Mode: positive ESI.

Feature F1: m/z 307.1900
307.189,100 = C18H27O4+ precursor
289.179,69 = C18H25O3+ (H2O lost)
271.169,19 = C18H23O2+ (2 H2O lost)
125.096,18 = C8H13O+
189.111,14 = C9H17O4+
151.075,14 = C9H11O2+
137.096,12 = C9H13O+
97.101,10 = C7H13+
135.080,8 = C9H11O+
123.080,7 = C8H11O+
243.174,7 = C17H23O+ (CH2O2 + H2O lost)
107.085,6 = C8H11+
121.064,6 = C8H9O+
261.185,6 = C17H25O2+ (CH2O2 lost)
163.074,6 = C10H11O2+
165.091,6 = C10H13O2+
67.055,6 = C5H7+
83.086,6 = C6H11+
ID: A weak lead: FA 18:5;O2, C18H26O4, [M+H]+. Eluted at 10.5 min.

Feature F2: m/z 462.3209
462.322,100 = C27H44NO5+ precursor
426.300,27 = C27H40NO3+ (2 H2O lost)
444.314,12
408.290,7 = C27H38NO2+ (3 H2O lost)
409.273,7 = C27H37O3+ (2 H2O + NH3 lost)
282.186,5
265.158,5
97.065,2 = C6H9O+
391.265,2
312.234,2
56.906,2
ID: Best ion formula, uncertain: C27H44NO5+. Eluted at 10.5 min.

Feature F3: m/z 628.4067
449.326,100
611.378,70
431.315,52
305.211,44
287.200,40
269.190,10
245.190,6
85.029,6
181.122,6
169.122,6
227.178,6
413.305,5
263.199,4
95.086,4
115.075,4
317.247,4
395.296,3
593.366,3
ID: Fragments with one fitting formula: 169.122 C10H17O2+, 85.029 C4H5O2+. Eluted at 10.6 min.

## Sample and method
Organism: Solanum
MS platform: Q Exactive Plus
Preparation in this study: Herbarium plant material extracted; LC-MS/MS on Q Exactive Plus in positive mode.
Method: positive mode, Q Exactive Plus
Material: herbarium plant specimen
Title: RFA Herbarium Solanum samples 2018
